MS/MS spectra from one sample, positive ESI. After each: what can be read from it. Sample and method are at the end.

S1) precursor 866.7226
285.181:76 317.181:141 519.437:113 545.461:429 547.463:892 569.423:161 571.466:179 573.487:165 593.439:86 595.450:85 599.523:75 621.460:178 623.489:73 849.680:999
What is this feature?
The ion is C55H96NO6+. Retention time: 26.2 min.

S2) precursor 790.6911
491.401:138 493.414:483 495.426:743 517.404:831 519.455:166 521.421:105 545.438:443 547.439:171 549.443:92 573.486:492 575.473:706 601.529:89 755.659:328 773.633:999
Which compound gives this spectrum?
The ion is C49H92NO6+. This scan alone may not settle the call. Some main peaks are unassigned, so the spectrum may be mixed. Retention time: 26.2 min.

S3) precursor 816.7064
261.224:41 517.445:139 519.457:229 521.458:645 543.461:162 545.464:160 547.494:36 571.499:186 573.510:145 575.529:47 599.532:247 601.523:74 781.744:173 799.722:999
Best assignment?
The ion is C51H94NO6+. Retention time: 26.3 min.

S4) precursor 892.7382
91.054:105[C7H7+] 93.070:121[C7H9+] 95.085:162[C7H11+] 107.085:108[C8H11+] 109.101:106[C8H13+] 121.101:165[C9H13+] 133.101:110[C10H13+] 135.117:131[C10H15+] 311.258:181[C19H35O3+] 317.209:999 318.212:178 571.473:185[C37H63O4+] 573.488:197[C37H65O4+] 597.488:178[C39H65O4+]
What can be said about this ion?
The ion is C57H98NO6+. Likely class: Glycerolipids. Retention time: 26.3 min.

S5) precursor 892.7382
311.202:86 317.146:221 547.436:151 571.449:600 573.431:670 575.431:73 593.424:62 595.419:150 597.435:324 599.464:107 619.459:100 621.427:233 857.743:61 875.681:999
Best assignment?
Best ion formula, uncertain: C57H98NO6+. Some main peaks are unassigned, so the spectrum may be mixed. Retention time: 26.3 min.

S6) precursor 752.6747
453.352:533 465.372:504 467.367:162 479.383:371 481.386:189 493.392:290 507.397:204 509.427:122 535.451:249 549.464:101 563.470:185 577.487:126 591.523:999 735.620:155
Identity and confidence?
The ion is C46H90NO6+. This scan alone may not settle the call. Some main peaks are unassigned, so the spectrum may be mixed. Retention time: 26.3 min.

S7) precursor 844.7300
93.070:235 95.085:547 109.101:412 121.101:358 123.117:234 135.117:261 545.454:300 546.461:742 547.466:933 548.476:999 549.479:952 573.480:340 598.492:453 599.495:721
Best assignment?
Best ion formula, uncertain: C53H96NO6+. The selected precursor is its M+2 isotope peak. Retention time: 26.3 min.

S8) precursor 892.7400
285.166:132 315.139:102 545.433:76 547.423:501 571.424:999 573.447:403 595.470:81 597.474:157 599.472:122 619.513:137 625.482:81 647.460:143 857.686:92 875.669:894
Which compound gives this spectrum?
Best ion formula, uncertain: C57H98NO6+. This scan alone may not settle the call. Retention time: 26.4 min.

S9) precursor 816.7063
495.451:175 517.423:58[C33H57O4+] 519.484:115 521.479:401 523.475:553[C36H61NO+•] 543.445:322 545.452:85 549.480:62 571.488:203 573.509:108[C34H69O6+] 575.500:360 577.507:96 781.699:119 799.678:999[C51H91O6+ (NH3 lost)]
Which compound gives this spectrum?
Best ion formula, uncertain: C51H94NO6+. Likely class: Glycerolipids. Retention time: 26.4 min.

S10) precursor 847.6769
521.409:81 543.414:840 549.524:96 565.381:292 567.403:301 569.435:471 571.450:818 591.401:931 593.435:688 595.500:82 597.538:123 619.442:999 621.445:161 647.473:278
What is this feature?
The ion is C53H92NaO6+. This scan alone may not settle the call. Retention time: 26.5 min.

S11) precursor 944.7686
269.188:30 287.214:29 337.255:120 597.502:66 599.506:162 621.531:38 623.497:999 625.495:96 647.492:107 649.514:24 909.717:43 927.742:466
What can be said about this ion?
Best ion formula, uncertain: C61H102NO6+. Retention time: 26.5 min.

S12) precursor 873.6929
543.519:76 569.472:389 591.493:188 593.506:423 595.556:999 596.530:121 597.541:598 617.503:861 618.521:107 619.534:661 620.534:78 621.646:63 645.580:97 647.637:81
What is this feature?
The ion is C55H94NaO6+. This scan alone may not settle the call. Retention time: 26.5 min.

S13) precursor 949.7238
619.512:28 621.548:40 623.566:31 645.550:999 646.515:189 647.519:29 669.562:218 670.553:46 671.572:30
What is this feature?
The ion is C61H98NaO6+. This scan alone may not settle the call. Retention time: 26.5 min.

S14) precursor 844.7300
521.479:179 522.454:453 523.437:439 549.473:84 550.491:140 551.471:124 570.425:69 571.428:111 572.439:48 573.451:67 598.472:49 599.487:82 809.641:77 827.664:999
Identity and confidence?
Best ion formula, uncertain: C53H96NO6+. The selected precursor is its M+2 isotope peak. Retention time: 26.5 min.

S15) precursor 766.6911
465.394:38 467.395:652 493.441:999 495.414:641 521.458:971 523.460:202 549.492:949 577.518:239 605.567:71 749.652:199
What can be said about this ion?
The ion is C47H92NO6+. Retention time: 26.6 min.

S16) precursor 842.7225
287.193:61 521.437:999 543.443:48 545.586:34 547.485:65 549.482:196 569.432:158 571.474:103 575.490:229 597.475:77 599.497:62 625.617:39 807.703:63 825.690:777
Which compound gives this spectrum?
Best ion formula, uncertain: C53H96NO6+. This scan alone may not settle the call. Some main peaks are unassigned, so the spectrum may be mixed. Retention time: 26.6 min.

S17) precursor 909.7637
586.813:85 587.692:97 588.583:85 590.703:85 599.601:109[C41H77NO+•] 600.655:337 612.515:83 655.807:72 824.776:999[C54H100N2O3+•] 849.800:204 851.689:135[C53H91N2O6+ (C4H10 lost)] 875.051:79 891.887:114 892.810:430
Which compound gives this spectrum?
Best ion formula, uncertain: C57H101N2O6+. Another ion of the same compound would help confirm this. Retention time: 26.6 min.

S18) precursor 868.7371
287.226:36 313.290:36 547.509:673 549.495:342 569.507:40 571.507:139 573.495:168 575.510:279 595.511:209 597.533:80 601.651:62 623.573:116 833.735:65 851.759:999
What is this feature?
Best ion formula, uncertain: C55H98NO6+. Retention time: 26.6 min.

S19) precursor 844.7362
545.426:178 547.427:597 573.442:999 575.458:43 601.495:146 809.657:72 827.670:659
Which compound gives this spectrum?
The ion is C53H98NO6+. This scan alone may not settle the call. Retention time: 26.7 min.

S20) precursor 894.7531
285.203:40 311.233:31 547.486:58[C39H63O+] 571.568:39 573.496:847 575.489:714[C36H65NO4+•] 595.463:105 597.472:150 599.496:127 601.558:51 621.471:154 623.518:196 859.690:75 877.728:999[C57H97O6+ (NH3 lost)]
Identity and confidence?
Best ion formula, uncertain: C57H100NO6+. Retention time: 26.7 min.

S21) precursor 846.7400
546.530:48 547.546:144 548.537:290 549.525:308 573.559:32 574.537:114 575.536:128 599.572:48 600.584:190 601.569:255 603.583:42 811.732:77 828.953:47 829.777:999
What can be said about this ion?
Best ion formula, uncertain: C53H98NO6+. The selected precursor is its M+2 isotope peak. Retention time: 26.7 min.

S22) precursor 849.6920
95.085:15[C7H11+] 109.101:8[C8H13+] 263.237:13[C18H31O+] 303.229:11[C18H32NaO2+] 545.457:11[C35H61O4+] 547.473:149[C35H63O4+] 567.439:14 569.454:166 573.489:30[C37H65O4+] 595.470:39 599.504:63[C39H67O4+] 621.486:88[C39H66NaO4+] 623.502:9 849.695:999[precursor]
What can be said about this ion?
Best ion formula, uncertain: C53H94NaO6+. Retention time: 26.7 min.

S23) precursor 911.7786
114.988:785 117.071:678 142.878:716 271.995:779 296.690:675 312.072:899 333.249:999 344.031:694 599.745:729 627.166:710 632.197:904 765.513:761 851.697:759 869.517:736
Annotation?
Best ion formula, uncertain: C57H103N2O6+. Another ion of the same compound would help confirm this. Retention time: 26.8 min.

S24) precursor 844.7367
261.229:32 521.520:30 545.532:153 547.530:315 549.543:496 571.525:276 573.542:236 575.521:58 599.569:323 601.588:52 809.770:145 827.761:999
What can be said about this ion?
The ion is C53H98NO6+. This scan alone may not settle the call. Retention time: 26.8 min.

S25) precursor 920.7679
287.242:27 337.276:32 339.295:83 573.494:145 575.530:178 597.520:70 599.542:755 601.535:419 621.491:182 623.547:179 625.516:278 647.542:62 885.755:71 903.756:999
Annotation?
The ion is C59H102NO6+. Retention time: 26.8 min.

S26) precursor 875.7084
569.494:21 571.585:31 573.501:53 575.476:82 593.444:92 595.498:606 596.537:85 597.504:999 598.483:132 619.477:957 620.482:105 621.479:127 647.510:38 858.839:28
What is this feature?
The ion is C55H96NaO6+. This scan alone may not settle the call. Retention time: 26.9 min.

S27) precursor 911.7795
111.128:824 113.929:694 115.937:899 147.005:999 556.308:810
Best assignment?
Best ion formula, uncertain: C57H103N2O6+. Another ion of the same compound would help confirm this. Retention time: 26.9 min.

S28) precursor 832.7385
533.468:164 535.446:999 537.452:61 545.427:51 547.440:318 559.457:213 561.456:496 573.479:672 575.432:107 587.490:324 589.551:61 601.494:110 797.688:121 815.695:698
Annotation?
Best ion formula, uncertain: C52H98NO6+. Retention time: 27.0 min.

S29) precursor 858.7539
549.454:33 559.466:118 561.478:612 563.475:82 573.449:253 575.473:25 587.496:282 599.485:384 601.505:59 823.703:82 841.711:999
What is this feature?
Best ion formula, uncertain: C54H100NO6+. Retention time: 27.0 min.

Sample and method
Organism or sample type: Homo sapiens
Instrument: LTQ Velos ETD
Study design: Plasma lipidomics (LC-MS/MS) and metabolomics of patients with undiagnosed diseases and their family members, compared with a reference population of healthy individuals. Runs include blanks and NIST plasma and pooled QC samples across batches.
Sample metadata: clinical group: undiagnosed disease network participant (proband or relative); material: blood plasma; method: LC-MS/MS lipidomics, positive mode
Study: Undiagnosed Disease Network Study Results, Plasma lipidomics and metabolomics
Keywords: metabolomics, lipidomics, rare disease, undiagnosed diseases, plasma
